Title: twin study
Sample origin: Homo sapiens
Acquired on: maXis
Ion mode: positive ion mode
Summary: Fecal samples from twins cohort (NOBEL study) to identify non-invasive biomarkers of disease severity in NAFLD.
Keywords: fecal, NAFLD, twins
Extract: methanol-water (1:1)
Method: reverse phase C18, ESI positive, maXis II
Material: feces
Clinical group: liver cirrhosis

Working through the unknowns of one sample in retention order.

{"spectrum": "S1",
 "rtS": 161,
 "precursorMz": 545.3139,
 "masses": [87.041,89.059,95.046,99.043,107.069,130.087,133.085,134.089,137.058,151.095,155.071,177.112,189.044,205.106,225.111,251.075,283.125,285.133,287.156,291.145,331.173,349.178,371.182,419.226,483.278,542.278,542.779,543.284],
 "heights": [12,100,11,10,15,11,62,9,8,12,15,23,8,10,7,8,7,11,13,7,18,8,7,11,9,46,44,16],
 "assignment": ["","C4H9O2+","","","C4H11O3+","","C6H13O3+","","","C6H15O4+","C8H11O3+","C8H17O4+","","C9H17O5+","C12H17O4+","C9H15O8+","","C14H21O6+","","","","","","","C22H43O11+ (C2H6O2 lost)","","",""]}
Interpretation: Ion formula probably C24H49O13+. A better scan would help confirm this.
Ranked candidates for C24H48O13 [M+H]+: O=CCOCCOCCOCCOCCOCCOCCOCCOCCOCCOCCOCCO 0.16; not listed 0.84

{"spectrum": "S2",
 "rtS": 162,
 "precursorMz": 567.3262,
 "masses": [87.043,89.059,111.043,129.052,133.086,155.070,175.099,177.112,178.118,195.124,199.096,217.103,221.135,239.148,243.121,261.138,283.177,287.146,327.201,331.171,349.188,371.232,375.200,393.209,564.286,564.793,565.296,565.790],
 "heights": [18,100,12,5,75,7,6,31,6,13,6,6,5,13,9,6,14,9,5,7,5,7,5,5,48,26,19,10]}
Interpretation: By mass alone: 155.070 C8H11O3+, 133.086 C6H13O3+, 89.059 C4H9O2+, 87.043 C4H7O2+. Commonly read as 133.086 (polyethylene glycol unit), 89.059 (polyethylene glycol unit), though other structures fit.

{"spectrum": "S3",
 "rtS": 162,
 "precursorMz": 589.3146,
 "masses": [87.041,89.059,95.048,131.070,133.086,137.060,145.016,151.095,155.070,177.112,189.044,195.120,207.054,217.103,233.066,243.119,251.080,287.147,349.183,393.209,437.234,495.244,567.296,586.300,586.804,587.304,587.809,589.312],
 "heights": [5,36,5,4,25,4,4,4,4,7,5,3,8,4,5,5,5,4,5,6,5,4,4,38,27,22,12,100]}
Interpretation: By mass alone: 155.070 C8H11O3+, 137.060 C8H9O2+, 133.086 C6H13O3+, 131.070 C6H11O3+, 89.059 C4H9O2+. Commonly read as 133.086 (polyethylene glycol unit), 89.059 (polyethylene glycol unit), though other structures fit.

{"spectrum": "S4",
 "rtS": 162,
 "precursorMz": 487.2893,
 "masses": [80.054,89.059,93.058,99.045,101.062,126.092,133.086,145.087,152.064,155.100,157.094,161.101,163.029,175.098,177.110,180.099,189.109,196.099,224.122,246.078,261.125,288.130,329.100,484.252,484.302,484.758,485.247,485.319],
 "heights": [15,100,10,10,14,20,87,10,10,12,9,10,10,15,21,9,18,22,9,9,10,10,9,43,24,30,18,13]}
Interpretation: Ion formula probably C25H43O9+.

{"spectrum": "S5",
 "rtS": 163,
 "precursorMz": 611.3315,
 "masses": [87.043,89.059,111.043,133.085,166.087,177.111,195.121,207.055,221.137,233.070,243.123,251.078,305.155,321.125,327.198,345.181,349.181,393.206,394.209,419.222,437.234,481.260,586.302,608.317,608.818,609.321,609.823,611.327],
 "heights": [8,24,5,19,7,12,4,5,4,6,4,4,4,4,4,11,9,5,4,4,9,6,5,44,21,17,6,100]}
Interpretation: By mass alone: 89.059 C4H9O2+. Commonly read as 89.059 (polyethylene glycol unit), though other structures fit.

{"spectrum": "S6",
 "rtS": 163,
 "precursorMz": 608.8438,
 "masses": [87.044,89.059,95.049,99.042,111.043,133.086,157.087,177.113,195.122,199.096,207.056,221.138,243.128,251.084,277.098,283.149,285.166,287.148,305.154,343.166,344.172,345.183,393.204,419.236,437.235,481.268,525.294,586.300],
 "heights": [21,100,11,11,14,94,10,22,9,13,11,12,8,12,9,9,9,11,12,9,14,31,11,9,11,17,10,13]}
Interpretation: By mass alone: 133.086 C6H13O3+, 89.059 C4H9O2+, 87.044 C4H7O2+. Commonly read as 133.086 (polyethylene glycol unit), 89.059 (polyethylene glycol unit), though other structures fit.

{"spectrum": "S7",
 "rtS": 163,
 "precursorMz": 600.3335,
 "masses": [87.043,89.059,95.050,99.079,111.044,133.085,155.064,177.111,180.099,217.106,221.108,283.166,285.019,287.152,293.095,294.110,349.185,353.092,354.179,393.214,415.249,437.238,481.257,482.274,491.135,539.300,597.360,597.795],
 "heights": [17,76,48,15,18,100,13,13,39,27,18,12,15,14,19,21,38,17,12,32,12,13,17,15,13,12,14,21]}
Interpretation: By mass alone: 89.059 C4H9O2+, 87.043 C4H7O2+. Commonly read as 89.059 (polyethylene glycol unit), though other structures fit.

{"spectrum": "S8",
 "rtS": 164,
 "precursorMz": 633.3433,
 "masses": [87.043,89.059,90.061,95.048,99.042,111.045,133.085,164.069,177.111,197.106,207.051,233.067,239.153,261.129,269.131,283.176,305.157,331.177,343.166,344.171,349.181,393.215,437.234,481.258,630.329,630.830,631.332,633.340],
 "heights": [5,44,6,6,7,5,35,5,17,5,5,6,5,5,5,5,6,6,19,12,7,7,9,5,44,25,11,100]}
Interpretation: By mass alone: 89.059 C4H9O2+, 87.043 C4H7O2+. Commonly read as 89.059 (polyethylene glycol unit), though other structures fit.

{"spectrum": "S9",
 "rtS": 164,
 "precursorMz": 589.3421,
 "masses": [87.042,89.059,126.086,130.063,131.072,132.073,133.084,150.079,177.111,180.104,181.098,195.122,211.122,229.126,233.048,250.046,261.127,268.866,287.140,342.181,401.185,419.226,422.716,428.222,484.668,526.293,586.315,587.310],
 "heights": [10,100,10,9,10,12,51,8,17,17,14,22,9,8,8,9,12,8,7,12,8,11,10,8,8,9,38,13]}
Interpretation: By mass alone: 89.059 C4H9O2+. Commonly read as 89.059 (polyethylene glycol unit), though other structures fit.

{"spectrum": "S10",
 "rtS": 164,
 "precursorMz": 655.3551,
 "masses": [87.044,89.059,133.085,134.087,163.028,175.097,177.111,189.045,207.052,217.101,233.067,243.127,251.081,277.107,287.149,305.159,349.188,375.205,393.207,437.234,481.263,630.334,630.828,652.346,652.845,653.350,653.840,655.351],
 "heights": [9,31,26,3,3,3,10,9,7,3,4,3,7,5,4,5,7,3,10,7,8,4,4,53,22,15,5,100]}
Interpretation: By mass alone: 89.059 C4H9O2+, 87.044 C4H7O2+. Commonly read as 89.059 (polyethylene glycol unit), though other structures fit.

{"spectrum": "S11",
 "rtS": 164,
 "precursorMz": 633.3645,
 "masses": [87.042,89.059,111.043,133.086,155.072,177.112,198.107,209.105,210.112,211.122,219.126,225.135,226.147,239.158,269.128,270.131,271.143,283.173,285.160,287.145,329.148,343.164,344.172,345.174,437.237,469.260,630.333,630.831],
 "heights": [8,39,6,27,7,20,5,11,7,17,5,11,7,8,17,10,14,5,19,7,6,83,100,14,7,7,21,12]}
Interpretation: By mass alone: 133.086 C6H13O3+, 89.059 C4H9O2+. Commonly read as 133.086 (polyethylene glycol unit), 89.059 (polyethylene glycol unit), though other structures fit.

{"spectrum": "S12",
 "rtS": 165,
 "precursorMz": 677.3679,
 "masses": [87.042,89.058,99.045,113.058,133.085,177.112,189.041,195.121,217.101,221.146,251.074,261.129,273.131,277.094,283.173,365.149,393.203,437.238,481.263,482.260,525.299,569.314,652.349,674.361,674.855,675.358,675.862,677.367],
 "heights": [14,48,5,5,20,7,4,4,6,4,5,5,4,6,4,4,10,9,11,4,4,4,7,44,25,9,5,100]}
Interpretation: By mass alone: 99.045 C5H7O2+.

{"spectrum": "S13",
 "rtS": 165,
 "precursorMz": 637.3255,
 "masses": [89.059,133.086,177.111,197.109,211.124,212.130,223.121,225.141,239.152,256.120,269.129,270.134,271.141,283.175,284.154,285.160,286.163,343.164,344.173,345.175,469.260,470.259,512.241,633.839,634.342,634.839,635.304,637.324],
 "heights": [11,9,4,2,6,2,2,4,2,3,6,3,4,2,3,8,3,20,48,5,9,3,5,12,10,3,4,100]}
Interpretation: By mass alone: 133.086 C6H13O3+, 89.059 C4H9O2+. Commonly read as 133.086 (polyethylene glycol unit), 89.059 (polyethylene glycol unit), though other structures fit.

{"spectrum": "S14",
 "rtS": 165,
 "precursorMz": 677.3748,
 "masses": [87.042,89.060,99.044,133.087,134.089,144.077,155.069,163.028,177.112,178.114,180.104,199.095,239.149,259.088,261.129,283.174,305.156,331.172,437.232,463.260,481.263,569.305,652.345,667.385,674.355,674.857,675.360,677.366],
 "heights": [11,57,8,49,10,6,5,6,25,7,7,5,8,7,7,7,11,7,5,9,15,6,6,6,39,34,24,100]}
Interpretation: By mass alone: 99.044 C5H7O2+, 89.060 C4H9O2+. Commonly read as 89.060 (polyethylene glycol unit), though other structures fit.

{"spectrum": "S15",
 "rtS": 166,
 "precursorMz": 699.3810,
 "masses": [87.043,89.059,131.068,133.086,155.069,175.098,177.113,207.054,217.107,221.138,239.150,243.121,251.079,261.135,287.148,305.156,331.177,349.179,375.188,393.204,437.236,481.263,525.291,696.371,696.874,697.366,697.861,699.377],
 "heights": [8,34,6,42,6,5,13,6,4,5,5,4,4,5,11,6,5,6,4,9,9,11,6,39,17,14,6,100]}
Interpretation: By mass alone: 133.086 C6H13O3+, 89.059 C4H9O2+, 87.043 C4H7O2+. Commonly read as 133.086 (polyethylene glycol unit), 89.059 (polyethylene glycol unit), though other structures fit.

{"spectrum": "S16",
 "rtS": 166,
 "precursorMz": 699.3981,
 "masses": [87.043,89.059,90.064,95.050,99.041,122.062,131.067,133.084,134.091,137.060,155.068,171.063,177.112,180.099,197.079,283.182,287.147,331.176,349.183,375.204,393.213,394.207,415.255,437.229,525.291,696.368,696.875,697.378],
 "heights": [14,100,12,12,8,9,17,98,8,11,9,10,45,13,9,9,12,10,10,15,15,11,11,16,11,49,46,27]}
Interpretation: By mass alone: 89.059 C4H9O2+. Commonly read as 89.059 (polyethylene glycol unit), though other structures fit.

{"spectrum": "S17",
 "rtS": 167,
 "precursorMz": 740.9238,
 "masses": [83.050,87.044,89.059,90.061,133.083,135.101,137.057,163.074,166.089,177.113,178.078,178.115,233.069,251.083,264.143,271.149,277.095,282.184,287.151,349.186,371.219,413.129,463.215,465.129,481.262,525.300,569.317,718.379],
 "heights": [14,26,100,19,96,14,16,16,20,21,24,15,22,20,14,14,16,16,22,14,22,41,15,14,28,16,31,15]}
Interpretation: By mass alone: 135.101 C6H15O3+, 89.059 C4H9O2+, 87.044 C4H7O2+. Commonly read as 89.059 (polyethylene glycol unit), though other structures fit.

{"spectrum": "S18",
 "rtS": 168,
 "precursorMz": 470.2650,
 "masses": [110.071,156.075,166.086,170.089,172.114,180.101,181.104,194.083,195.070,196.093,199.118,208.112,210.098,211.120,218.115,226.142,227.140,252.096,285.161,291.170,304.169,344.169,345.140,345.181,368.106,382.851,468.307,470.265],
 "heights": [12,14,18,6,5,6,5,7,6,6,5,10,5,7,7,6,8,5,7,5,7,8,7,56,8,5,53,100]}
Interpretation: By mass alone: 156.075 C6H10N3O2+.

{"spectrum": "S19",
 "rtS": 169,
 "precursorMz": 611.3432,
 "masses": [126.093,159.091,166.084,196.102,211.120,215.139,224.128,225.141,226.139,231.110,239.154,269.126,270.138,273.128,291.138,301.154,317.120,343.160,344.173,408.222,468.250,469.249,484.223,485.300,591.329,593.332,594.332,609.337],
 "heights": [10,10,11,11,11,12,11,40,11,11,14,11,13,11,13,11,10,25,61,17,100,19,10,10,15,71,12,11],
 "assignment": ["","C10H11N2+","","","C11H17NO3+•","C10H19N2O3+","C12H18NO3+","","C7H20N3O5+","","C16H19N2+","C13H19NO5+•","C21H18+•","","C20H19O2+","C17H21N2O3+","","C14H23N4O6+","C22H22N3O+","","","C30H33N2O3+","C31H32O5+•","C28H41N2O5+","","C33H45N4O6+ (H2O lost)","",""]}
Interpretation: Ion formula probably C33H47N4O7+. Another ion of the same compound would help confirm this.
